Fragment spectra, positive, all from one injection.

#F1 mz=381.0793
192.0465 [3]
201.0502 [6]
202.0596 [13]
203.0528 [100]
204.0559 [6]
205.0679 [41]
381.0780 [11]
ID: Ion formula C15H18NaO10+; adduct and structure open. This scan alone may not settle the call. (p = 0.92). tR 17 s.
Fragment ions: 201.0502 C10H10NaO3+; 202.0596 C10H11NaO3+•; 203.0528 C6H12NaO6+; 381.0780 precursor

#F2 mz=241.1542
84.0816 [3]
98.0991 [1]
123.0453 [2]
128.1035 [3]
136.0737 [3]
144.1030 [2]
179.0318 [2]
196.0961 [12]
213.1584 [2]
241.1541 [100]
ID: C12H21N2O3+; most likely C12H20N2O3 as [M+H]+. No structure assigned. This scan alone may not settle the call. (p = 0.74). tR 25 s.
Ranked candidates for C12H20N2O3 [M+H]+: Pirbuterol, CC(C)(C)NCC(O)c1ccc(O)c(CO)n1 0.10; something else 0.90
Fragment ions: 84.0816 C5H10N+; 196.0961 C10H14NO3+; 213.1584 C11H21N2O2+; 241.1541 precursor

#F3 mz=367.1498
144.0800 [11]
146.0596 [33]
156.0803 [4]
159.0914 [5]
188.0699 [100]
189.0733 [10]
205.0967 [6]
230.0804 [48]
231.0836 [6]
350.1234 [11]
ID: Tentatively 1-beta-D-Glucopyranosyl-L-tryptophan, NC(Cc1cn(C2OC(CO)C(O)C(O)C2O)c2ccccc12)C(=O)O or a related isomer (C17H22N2O7, [M+H]+). (p = 0.62). tR 35 s.
Ranked candidates for C17H22N2O7 [M+H]+: Tryptophan 2-C-mannoside, NC(Cc1c(C2OC(CO)C(O)C(O)C2O)[nH]c2ccccc12)C(=O)O 0.29; 1-beta-D-Glucopyranosyl-L-tryptophan, NC(Cc1cn(C2OC(CO)C(O)C(O)C2O)c2ccccc12)C(=O)O 0.09; NC(Cc1c[nH]c2ccccc12)C(=O)OC1C(O)OC(CO)C(O)C1O 0.04; something else 0.58
Fragment ions: 144.0800 C10H10N+; 146.0596 C9H8NO+; 156.0803 C11H10N+; 159.0914 C10H11N2+; 188.0699 C11H10NO2+; 205.0967 C11H13N2O2+; 230.0804 C13H12NO3+; 350.1234 C17H20NO7+

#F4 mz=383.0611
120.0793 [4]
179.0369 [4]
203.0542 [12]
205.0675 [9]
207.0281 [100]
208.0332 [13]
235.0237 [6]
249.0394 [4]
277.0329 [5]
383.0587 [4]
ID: C16H15O11+; most likely C16H14O11 as [M+H]+. No structure assigned. (p = 0.86). tR 53 s.
Fragment ions: 203.0542 C8H11O6+; 207.0281 C10H7O5+; 235.0237 C11H7O6+; 277.0329 C13H9O7+; 383.0587 precursor

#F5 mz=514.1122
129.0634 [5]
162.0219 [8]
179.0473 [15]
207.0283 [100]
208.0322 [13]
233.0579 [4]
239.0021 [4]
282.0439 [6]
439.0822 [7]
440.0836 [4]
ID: Ion formula probably C20H24N3O11S+. (p = 0.66). tR 86 s.
Fragment ions: 162.0219 C5H8NO3S+; 207.0283 C10H7O5+; 239.0021 C6H7O10+; 439.0822 C18H19N2O9S+

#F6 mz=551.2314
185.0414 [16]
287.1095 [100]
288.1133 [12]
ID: Ion formula probably C22H40NaO14+. (p = 0.70). tR 106 s.
Fragment ions: 185.0414 C6H10NaO5+; 287.1095 C11H20NaO7+

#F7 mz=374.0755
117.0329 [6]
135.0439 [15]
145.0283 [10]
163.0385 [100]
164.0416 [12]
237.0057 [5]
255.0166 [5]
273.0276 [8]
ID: No confident formula. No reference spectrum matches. tR 133 s.

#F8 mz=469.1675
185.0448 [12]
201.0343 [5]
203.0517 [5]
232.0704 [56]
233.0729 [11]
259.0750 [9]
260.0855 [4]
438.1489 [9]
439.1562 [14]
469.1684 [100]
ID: Tentatively COc1cc(C=CCO)cc(OC)c1OC(CO)COC1OC(CO)C(O)C(O)C1O or a related isomer (C20H30O11, [M+Na]+). (p = 0.64). tR 198 s.
Ranked candidates for C20H30O11 [M+Na]+: COc1cc(C=CCO)cc(OC)c1OC(CO)COC1OC(CO)C(O)C(O)C1O 0.64; something else 0.36
Fragment ions: 185.0448 C8H9O5+; 203.0517 C6H12NaO6+; 232.0704 C11H13NaO4+•; 438.1489 C19H27NaO10+•; 439.1562 C19H28NaO10+; 469.1684 precursor

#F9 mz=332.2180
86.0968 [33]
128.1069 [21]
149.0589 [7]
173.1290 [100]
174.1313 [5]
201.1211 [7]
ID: Tentatively Ser-Ile-Leu, CCC(C)C(NC(=O)C(N)CO)C(=O)NC(CC(C)C)C(=O)O or a related isomer (C15H29N3O5, [M+H]+). Class: Carboxylic acids and derivatives. (p = 0.51). tR 213 s.
Ranked candidates for C15H29N3O5 [M+H]+: Ser-Ile-Ile, CCC(C)C(NC(=O)C(NC(=O)C(N)CO)C(C)CC)C(=O)O 0.16; Ser-Ile-Leu, CCC(C)C(NC(=O)C(N)CO)C(=O)NC(CC(C)C)C(=O)O 0.10; Ser-Leu-Leu, CC(C)CC(NC(=O)C(CC(C)C)NC(=O)C(N)CO)C(=O)O 0.04; Ser-Leu-Ile, CCC(C)C(NC(=O)C(CC(C)C)NC(=O)C(N)CO)C(=O)O 0.04; something else 0.66
Fragment ions: 86.0968 C5H12N+; 128.1069 C7H14NO+; 149.0589 C9H9O2+; 173.1290 C8H17N2O2+

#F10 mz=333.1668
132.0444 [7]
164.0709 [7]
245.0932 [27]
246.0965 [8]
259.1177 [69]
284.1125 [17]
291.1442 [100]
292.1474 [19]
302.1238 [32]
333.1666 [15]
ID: C15H21N6O3+; most likely C15H20N6O3 as [M+H]+. No structure assigned. (p = 0.71). tR 216 s.
Fragment ions: 132.0444 C8H6NO+; 164.0709 C9H10NO2+; 245.0932 C13H13N2O3+; 259.1177 C13H15N4O2+; 284.1125 C14H14N5O2+; 291.1442 C14H19N4O3+; 302.1238 C14H16N5O3+; 333.1666 precursor

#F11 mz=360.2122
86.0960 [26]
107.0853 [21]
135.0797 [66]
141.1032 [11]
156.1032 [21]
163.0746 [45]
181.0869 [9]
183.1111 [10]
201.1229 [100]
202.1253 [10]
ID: Tentatively Asp-Leu-Ile, CCC(C)C(NC(=O)C(CC(C)C)NC(=O)C(N)CC(=O)O)C(=O)O or a related isomer (C16H29N3O6, [M+H]+). This scan alone may not settle the call. (p = 0.51). tR 218 s.
Ranked candidates for C16H29N3O6 [M+H]+: Asp-Ile-Ile, CCC(C)C(NC(=O)C(NC(=O)C(N)CC(=O)O)C(C)CC)C(=O)O 0.10; Asp-Leu-Ile, CCC(C)C(NC(=O)C(CC(C)C)NC(=O)C(N)CC(=O)O)C(=O)O 0.07; Asp-Leu-Leu, CC(C)CC(NC(=O)C(CC(C)C)NC(=O)C(N)CC(=O)O)C(=O)O 0.07; Asp-Ile-Leu, CCC(C)C(NC(=O)C(N)CC(=O)O)C(=O)NC(CC(C)C)C(=O)O 0.07; something else 0.69
Fragment ions: 86.0960 C5H12N+; 107.0853 C8H11+; 135.0797 C9H11O+; 163.0746 C10H11O2+; 183.1111 C9H15N2O2+; 201.1229 C9H17N2O3+

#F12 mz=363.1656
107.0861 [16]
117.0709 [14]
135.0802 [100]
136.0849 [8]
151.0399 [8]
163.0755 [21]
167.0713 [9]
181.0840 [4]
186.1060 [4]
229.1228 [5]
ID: Ion formula probably C16H27O9+. (p = 0.60). tR 223 s.
Fragment ions: 107.0861 C8H11+; 135.0802 C9H11O+; 163.0755 C10H11O2+; 229.1228 C15H17O2+

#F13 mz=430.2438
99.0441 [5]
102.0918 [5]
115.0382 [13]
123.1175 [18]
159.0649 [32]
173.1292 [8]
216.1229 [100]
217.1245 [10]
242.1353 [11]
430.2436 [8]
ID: [M+H]+ of C21H35NO8, probably COC(=O)CCC(=O)OCCN1C(C)(C)CC(OC(=O)CCC(=O)OC)CC1(C)C. Class: Carboxylic acids and derivatives. (p = 0.78). tR 235 s.
Ranked candidates for C21H35NO8 [M+H]+: COC(=O)CCC(=O)OCCN1C(C)(C)CC(OC(=O)CCC(=O)OC)CC1(C)C 0.78; something else 0.22
Fragment ions: 99.0441 C5H7O2+; 102.0918 C5H12NO+; 115.0382 C5H7O3+; 123.1175 C9H15+; 159.0649 C7H11O4+; 216.1229 C10H18NO4+; 430.2436 precursor

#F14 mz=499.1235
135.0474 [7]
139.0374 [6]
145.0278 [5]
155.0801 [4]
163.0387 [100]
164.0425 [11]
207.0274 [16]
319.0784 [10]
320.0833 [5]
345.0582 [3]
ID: [M+H-H2O]+ of C25H24O12; best candidate, uncertain: Isochlorogenic acid A, O=C(C=Cc1ccc(O)c(O)c1)OC1CC(O)(C(=O)O)CC(OC(=O)C=Cc2ccc(O)c(O)c2)C1O. (p = 0.62). tR 239 s.
Ranked candidates: Isochlorogenic acid A, O=C(C=Cc1ccc(O)c(O)c1)OC1CC(O)(C(=O)O)CC(OC(=O)C=Cc2ccc(O)c(O)c2)C1O as [M+H-H2O]+ 0.62; 3,4-di-O-caffeoylquinic acid, O=C(C=Cc1ccc(O)c(O)c1)OC1CC(O)(C(=O)O)CC(O)C1OC(=O)C=Cc1ccc(O)c(O)c1 as [M+H-H2O]+ 0.06; Cynarin, O=C(C=Cc1ccc(O)c(O)c1)OC1CC(OC(=O)C=Cc2ccc(O)c(O)c2)(C(=O)O)CC(O)C1O as [M+H-H2O]+ 0.06; 3,4-Dicaffeoyl-1,5-quinolactone, O=C(C=Cc1ccc(O)c(O)c1)OC1CC2(O)CC(OC2=O)C1OC(=O)C=Cc1ccc(O)c(O)c1 as [M+H]+ 0.05; something else 0.21
Fragment ions: 145.0278 C9H5O2+; 163.0387 C9H7O3+; 207.0274 C10H7O5+; 319.0784 C16H15O7+

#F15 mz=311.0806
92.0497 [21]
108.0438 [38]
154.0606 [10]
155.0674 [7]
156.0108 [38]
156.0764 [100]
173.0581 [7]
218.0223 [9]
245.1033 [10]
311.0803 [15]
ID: [M+H]+ of C12H14N4O4S, probably Sulfadimethoxine, COc1cc(NS(=O)(=O)c2ccc(N)cc2)nc(OC)n1. (p = 0.79). tR 262 s.
Ranked candidates for C12H14N4O4S [M+H]+: Sulfadimethoxine, COc1cc(NS(=O)(=O)c2ccc(N)cc2)nc(OC)n1 0.79; sulphamoprine, COc1cc(OC)nc(NS(=O)(=O)c2ccc(N)cc2)n1 0.09; Sulfadoxine, COc1ncnc(NS(=O)(=O)c2ccc(N)cc2)c1OC 0.05; something else 0.07
Fragment ions: 92.0497 C6H6N+; 108.0438 C6H6NO+; 154.0606 C6H8N3O2+; 156.0108 C6H6NO2S+; 156.0764 C6H10N3O2+; 218.0223 C6H8N3O4S+; 245.1033 C12H13N4O2+; 311.0803 precursor

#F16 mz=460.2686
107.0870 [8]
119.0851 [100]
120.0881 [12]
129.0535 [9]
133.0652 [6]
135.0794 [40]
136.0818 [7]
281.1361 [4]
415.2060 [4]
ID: Ion formula probably C26H38NO6+. This scan alone may not settle the call. (p = 0.70). tR 379 s.
Fragment ions: 119.0851 C9H11+; 129.0535 C6H9O3+; 133.0652 C9H9O+; 135.0794 C9H11O+; 281.1361 C15H21O5+

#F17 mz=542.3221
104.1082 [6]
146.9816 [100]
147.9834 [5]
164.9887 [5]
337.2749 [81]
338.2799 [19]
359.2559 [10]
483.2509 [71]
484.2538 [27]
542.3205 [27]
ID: C26H50NNaO7P+; most likely C26H50NO7P as [M+Na]+. No structure assigned. (p = 1.00). tR 403 s.
Fragment ions: 146.9816 C2H5NaO4P+; 542.3205 precursor

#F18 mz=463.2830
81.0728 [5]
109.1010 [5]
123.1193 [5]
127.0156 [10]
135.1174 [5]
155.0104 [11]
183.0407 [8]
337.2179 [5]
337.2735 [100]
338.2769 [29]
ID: Tentatively CCCCCC=CCC=CCCCCCCCC(=O)OCC(O)COP(=O)(O)OCC or a related isomer (C23H43O7P, [M+H]+). (p = 0.52). tR 445 s.
Ranked candidates for C23H43O7P [M+H]+: CCCCCC=CCC=CCCCCCCCC(=O)OCC(O)COP(=O)(O)OCC 0.41; CCCCCC=CCC=CCCCCCCCC(=O)OC(CO)COP(=O)(O)OCC (in silico) 0.05; something else 0.54
Fragment ions: 109.1010 C8H13+; 127.0156 C2H8O4P+; 135.1174 C10H15+; 155.0104 C3H8O5P+; 183.0407 C5H12O5P+; 337.2735 C21H37O3+

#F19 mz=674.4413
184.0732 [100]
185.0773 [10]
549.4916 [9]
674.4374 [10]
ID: Ion formula probably C35H65NO9P+. Class: Glycerophospholipids. (p = 0.90). tR 462 s.
Fragment ions: 184.0732 C5H15NO4P+; 674.4374 precursor

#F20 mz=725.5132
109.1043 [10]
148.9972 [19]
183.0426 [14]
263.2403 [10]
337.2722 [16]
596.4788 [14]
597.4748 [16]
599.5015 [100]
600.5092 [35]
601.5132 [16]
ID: C41H74O8P+; most likely C41H73O8P as [M+H]+. No structure assigned. (p = 0.95). tR 515 s.
Ranked candidates for C41H73O8P [M+H]+: CCCCCC=CCC=CCCCCCCCC(=O)OCC(COP(=O)(O)OCC)OC(=O)CCCCCCCC=CCC=CCCCCC 0.30; CCC=CCC=CCC=CCCCCCCCCCC(=O)OC(COC(=O)CCCCCCCC=CCCCCCC)COP(=O)(O)OCC 0.09; something else 0.61
Fragment ions: 183.0426 C12H7O2+; 337.2722 C21H37O3+; 599.5015 C39H67O4+; 600.5092 C39H68O4+•

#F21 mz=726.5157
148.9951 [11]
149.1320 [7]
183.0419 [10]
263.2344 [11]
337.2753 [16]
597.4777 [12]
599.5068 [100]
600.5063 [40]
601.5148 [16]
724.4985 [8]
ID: Ion formula probably C41H74O8P+. The selected precursor is its M+1 isotope peak. tR 527 s.

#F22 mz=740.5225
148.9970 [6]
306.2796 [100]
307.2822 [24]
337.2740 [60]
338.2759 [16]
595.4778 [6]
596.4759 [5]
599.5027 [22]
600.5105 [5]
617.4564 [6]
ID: Tentatively LNAPE 18:2/N-18:2, CCCCCC=CCC=CCCCCCCCC(=O)NCCOP(=O)(O)OCC(O)COC(=O)CCCCCCCC=CCC=CCCCCC or a related isomer (C41H74NO8P, [M+H]+). (p = 0.64). tR 545 s.
Ranked candidates for C41H74NO8P [M+H]+: LNAPE 18:2/N-18:2, CCCCCC=CCC=CCCCCCCCC(=O)NCCOP(=O)(O)OCC(O)COC(=O)CCCCCCCC=CCC=CCCCCC 0.64; something else 0.36
Fragment ions: 306.2796 C20H36NO+; 337.2740 C21H37O3+; 599.5027 C39H67O4+; 600.5105 C35H71NO4P+

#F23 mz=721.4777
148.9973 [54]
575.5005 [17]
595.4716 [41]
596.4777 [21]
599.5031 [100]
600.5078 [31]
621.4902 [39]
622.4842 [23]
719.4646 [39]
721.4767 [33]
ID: [M+Na]+ of C39H71O8P; probably CCC=CCC=CCC=CCCCCCCCC(=O)OC(COC(=O)CCCCCCCCCCCCCCC)COP(=O)(O)OCC or a near isomer. (p = 0.87). tR 556 s.
Ranked candidates for C39H71O8P [M+Na]+: CCC=CCC=CCC=CCCCCCCCC(=O)OC(COC(=O)CCCCCCCCCCCCCCC)COP(=O)(O)OCC 0.35; CCCC=CCC=CCCCCCCCC(=O)OC(COC(=O)CCCCCCCC=CCCCCCCCC)COP(=O)(O)OCC 0.04; CCC=CCC=CCC=CCCCCCCCCCC(=O)OC(COC(=O)CCCCCCCCCCCCC)COP(=O)(O)OCC 0.03; something else 0.58
Fragment ions: 148.9973 C2H7NaO4P+; 599.5031 C37H68NaO4+; 721.4767 precursor

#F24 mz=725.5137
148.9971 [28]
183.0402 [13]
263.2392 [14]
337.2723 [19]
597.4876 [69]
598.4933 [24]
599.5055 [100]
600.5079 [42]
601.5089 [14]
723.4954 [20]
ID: Tentatively CCCCCC=CCC=CCCCCCCCC(=O)OCC(COP(=O)(O)OCC)OC(=O)CCCCCCCC=CCC=CCCCCC or a related isomer (C41H73O8P, [M+H]+). Class: Glycerophospholipids. (p = 0.52). tR 566 s.
Ranked candidates for C41H73O8P [M+H]+: CCCCCC=CCC=CCCCCCCCC(=O)OCC(COP(=O)(O)OCC)OC(=O)CCCCCCCC=CCC=CCCCCC 0.52; CCC=CCC=CCC=CCCCCCCCCCC(=O)OC(COC(=O)CCCCCCCC=CCCCCCC)COP(=O)(O)OCC 0.07; CCCCC=CCC=CCCCCCCCC(=O)OCC(COP(=O)(O)OCC)OC(=O)CCCCCCCC=CCC=CCCCCCC 0.03; something else 0.38
Fragment ions: 183.0402 C5H12O5P+; 337.2723 C21H37O3+; 599.5055 C39H67O4+

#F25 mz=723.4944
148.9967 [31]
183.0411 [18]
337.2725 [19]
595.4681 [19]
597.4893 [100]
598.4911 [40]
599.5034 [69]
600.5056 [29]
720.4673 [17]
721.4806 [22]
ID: Ion formula C39H73NaO8P+; adduct and structure open. Another ion of the same compound would help confirm this. (p = 0.92). tR 567 s.
Fragment ions: 148.9967 C2H7NaO4P+; 599.5034 C37H68NaO4+

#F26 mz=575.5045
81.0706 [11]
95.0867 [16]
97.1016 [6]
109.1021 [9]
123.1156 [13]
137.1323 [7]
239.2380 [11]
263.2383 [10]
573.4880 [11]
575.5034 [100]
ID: Ion formula probably C37H67O4+. tR 575 s.

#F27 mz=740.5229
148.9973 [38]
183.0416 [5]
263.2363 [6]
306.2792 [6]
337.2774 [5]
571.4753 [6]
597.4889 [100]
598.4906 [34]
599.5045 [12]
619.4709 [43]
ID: Ion formula probably C41H75NO8P+. (p = 0.88). tR 576 s.
Ranked candidates for C41H71O8P [M+NH4]+: CCC=CCC=CCC=CCCCCCCCC(=O)OC(COC(=O)CCCCCCCC=CCC=CCCCCC)COP(=O)(O)OCC 0.22; something else 0.78
Fragment ions: 183.0416 C5H12O5P+; 263.2363 C18H31O+; 306.2792 C20H36NO+; 597.4889 C39H65O4+; 599.5045 C39H67O4+

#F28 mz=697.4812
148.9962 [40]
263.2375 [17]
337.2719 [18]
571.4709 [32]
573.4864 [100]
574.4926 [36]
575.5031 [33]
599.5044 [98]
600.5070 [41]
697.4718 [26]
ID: C39H70O8P+; most likely C39H69O8P as [M+H]+. No structure assigned. Class: Glycerophospholipids. (p = 0.85). tR 589 s.
Fragment ions: 263.2375 C18H31O+; 337.2719 C21H37O3+; 571.4709 C37H63O4+; 573.4864 C37H65O4+; 575.5031 C37H67O4+; 599.5044 C39H67O4+; 697.4718 precursor

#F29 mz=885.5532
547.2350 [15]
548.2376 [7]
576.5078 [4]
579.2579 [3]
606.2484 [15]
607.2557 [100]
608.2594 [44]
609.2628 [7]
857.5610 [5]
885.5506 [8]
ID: C55H73N4O6+; most likely C55H72N4O6 as [M+H]+. No structure assigned. (p = 0.89). tR 591 s.
Ranked candidates for C55H72N4O6 [M+H]+: C=CC1=C(C)C2=NC1=CC1=NC(=C(CC)C1=CO)C=c1[nH]c3c(c1C)C(=O)C(C(=O)OC)C=3C1=NC(=C2)C(C)C1CCC(=O)OCC=C(C)CCCC(C)CCCC(C)CCCC(C)C 0.30; C=CC1=C(C)C2=NC1=CC1=NC(=CC3=NC4=C(C5=NC(=C2)C(C)C5CCC(=O)OCC=C(C)CCCC(C)CCCC(C)CCCC(C)C)C(O)(C(=O)OC)C(=O)C4=C3C)C(CC)=C1C 0.07; C=CC1=C2C=C3N=C(C=c4[nH]c5c(c4C)C(=O)C(C(=O)OC)C=5C4=NC(=CC(=N2)C1=CO)C(C)C4CCC(=O)OCC=C(C)CCCC(C)CCCC(C)CCCC(C)C)C(CC)=C3C 0.04; something else 0.59
Fragment ions: 547.2350 C33H31N4O4+; 548.2376 C35H34NO5+; 606.2484 C35H34N4O6+•; 607.2557 C35H35N4O6+; 857.5610 C54H73N4O5+; 885.5506 precursor

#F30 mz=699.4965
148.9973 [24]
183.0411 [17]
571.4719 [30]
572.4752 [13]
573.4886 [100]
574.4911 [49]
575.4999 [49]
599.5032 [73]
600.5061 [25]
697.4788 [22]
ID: No confident formula. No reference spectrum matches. tR 592 s.

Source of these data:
Source given for the study: food metagenome
Mass spectrometer: maXis
Extract: ethanol-water
Method: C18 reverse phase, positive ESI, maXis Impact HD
Material: food
Study: GFOP - Food - Plate1-26;28
Tags: Food, Global FoodOmics, GFOP, Beverage
